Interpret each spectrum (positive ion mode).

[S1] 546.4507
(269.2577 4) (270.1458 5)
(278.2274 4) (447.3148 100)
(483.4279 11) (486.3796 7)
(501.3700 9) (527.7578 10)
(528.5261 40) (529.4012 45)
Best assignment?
Ion formula probably C34H60NO4+. A better scan would help confirm this. Much of the strong signal is not assigned to this ion. Elutes at 3795 s.

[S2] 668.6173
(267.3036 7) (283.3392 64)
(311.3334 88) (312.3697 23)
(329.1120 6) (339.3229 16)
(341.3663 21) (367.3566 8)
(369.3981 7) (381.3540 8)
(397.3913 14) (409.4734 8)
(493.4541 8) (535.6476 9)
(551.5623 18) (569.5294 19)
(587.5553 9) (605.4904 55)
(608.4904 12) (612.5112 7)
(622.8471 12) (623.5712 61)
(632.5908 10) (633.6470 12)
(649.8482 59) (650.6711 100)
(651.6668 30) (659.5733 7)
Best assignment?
Ion formula probably C41H82NO5+. Elutes at 3758 s.

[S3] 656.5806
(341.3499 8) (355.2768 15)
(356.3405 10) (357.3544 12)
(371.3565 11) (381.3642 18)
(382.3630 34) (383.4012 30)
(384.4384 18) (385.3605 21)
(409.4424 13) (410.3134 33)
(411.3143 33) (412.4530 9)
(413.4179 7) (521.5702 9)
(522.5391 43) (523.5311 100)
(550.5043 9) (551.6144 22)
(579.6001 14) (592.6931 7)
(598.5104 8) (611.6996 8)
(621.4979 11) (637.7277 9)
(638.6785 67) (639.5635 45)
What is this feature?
Ion formula probably C39H78NO6+. Elutes at 3714 s.

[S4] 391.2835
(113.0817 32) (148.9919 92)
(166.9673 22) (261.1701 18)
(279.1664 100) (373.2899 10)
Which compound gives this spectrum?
Ion formula probably C24H39O4+. A better scan would help confirm this. Much of the strong signal is not assigned to this ion. Elutes at 3768 s.

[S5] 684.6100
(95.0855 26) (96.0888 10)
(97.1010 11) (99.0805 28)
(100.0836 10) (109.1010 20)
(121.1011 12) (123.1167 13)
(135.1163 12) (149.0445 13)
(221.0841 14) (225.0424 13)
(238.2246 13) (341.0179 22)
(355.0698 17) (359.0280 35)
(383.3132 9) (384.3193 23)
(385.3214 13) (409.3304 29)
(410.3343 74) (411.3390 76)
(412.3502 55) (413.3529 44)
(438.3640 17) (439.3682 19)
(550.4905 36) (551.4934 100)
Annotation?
Ion formula probably C41H82NO6+. Elutes at 3838 s.

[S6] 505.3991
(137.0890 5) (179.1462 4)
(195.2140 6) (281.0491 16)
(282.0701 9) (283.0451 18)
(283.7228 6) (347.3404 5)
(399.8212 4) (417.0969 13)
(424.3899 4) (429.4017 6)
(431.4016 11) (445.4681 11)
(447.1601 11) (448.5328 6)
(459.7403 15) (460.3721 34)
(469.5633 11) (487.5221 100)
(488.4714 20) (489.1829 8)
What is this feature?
Reads as siloxane background ion. A better scan would help confirm this. Elutes at 3828 s.

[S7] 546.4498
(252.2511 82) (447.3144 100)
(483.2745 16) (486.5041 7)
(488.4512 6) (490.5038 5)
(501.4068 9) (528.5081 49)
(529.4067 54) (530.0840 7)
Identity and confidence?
Ion formula C34H60NO4+; adduct and structure open. A better scan would help confirm this. Much of the strong signal is not assigned to this ion. Elutes at 3716 s.

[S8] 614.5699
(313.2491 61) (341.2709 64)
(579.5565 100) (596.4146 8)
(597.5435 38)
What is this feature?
Ion formula probably C37H76NO5+. Elutes at 3741 s.
Annotated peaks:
597.5435 C37H73O5+ loss of NH3

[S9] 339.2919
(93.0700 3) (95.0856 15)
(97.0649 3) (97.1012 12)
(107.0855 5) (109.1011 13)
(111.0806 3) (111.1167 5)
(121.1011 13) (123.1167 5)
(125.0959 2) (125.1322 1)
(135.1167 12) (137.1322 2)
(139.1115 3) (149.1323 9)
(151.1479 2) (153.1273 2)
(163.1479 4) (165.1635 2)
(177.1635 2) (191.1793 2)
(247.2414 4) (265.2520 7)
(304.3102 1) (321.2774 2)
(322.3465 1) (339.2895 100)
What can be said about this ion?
Fragments with one fitting formula: 137.1322 C10H17+, 135.1167 C10H15+, 125.1322 C9H17+, 123.1167 C9H15+, 121.1011 C9H13+, 111.1167 C8H15+, 111.0806 C7H11O+, 109.1011 C8H13+, 107.0855 C8H11+, 97.1012 C7H13+, 97.0649 C6H9O+, 95.0856 C7H11+, 93.0700 C7H9+. Formula: undetermined. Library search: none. Elutes at 3774 s.

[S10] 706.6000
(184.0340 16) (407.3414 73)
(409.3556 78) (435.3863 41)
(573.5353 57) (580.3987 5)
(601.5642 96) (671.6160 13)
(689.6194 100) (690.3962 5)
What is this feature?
Ion formula C43H80NO6+; adduct and structure open. A better scan would help confirm this. Elutes at 3764 s.
Annotated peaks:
407.3414 C25H45NO3+•

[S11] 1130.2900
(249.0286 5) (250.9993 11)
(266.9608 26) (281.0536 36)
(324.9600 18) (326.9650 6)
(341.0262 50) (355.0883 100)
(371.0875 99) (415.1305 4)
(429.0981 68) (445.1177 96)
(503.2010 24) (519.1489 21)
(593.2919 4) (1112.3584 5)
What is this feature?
Reads as siloxane background ion. A better scan would help confirm this. Elutes at 3811 s.

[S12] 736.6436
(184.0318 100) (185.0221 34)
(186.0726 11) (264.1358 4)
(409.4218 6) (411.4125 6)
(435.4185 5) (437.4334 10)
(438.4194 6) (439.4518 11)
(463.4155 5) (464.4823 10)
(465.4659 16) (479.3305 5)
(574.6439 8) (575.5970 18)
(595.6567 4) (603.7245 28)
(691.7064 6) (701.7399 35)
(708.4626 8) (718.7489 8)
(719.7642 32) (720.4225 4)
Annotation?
Ion formula probably C45H86NO6+. Elutes at 3861 s.

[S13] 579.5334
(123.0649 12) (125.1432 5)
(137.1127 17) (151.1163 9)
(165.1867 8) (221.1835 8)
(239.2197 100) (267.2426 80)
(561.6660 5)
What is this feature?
Ion formula C37H71O4+; adduct and structure open. A better scan would help confirm this. Elutes at 3744 s.

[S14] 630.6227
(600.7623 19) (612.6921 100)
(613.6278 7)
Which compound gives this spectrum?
Reads as inorganic or metal-containing ion. Elutes at 3771 s.

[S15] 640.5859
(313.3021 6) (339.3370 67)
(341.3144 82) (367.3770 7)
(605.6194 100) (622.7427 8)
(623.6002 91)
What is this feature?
Ion formula probably C39H78NO5+. Much of the strong signal is not assigned to this ion. Elutes at 3754 s.

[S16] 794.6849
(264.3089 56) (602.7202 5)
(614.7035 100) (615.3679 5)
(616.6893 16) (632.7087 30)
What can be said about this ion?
Ion formula C48H92NO7+; adduct and structure open. A better scan would help confirm this. Much of the strong signal is not assigned to this ion. Elutes at 3760 s.

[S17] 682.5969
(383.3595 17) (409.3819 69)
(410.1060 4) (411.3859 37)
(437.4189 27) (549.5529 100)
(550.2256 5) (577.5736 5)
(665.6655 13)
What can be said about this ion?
Ion formula C41H80NO6+; adduct and structure open. A better scan would help confirm this. Elutes at 3834 s.

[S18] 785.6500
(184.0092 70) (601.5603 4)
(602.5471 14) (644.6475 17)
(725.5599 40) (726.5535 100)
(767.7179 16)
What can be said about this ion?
Ion formula probably C45H90N2O6P+. A better scan would help confirm this. Much of the strong signal is not assigned to this ion. Elutes at 3678 s.

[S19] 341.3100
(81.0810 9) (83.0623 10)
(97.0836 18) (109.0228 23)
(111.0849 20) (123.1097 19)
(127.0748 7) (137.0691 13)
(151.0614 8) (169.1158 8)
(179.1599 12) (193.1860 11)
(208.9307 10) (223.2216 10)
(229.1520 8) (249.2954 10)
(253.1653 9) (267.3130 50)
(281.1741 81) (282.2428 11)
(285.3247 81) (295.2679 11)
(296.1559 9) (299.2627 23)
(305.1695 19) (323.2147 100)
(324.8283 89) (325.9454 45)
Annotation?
Losses from the precursor: C3H6 to 299.2627, C2H6O to 295.2679. Formula: undetermined. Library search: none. Elutes at 3778 s.

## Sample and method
Species: Mus musculus
MS platform: LTQ Orbitrap Velos
Treatment: mock infection (PBS)
Material: lung
Time: 1 days
Method: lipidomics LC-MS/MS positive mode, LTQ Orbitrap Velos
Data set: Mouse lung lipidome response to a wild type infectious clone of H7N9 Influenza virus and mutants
Tags: omics, lipidomics, H7N9
MassIVE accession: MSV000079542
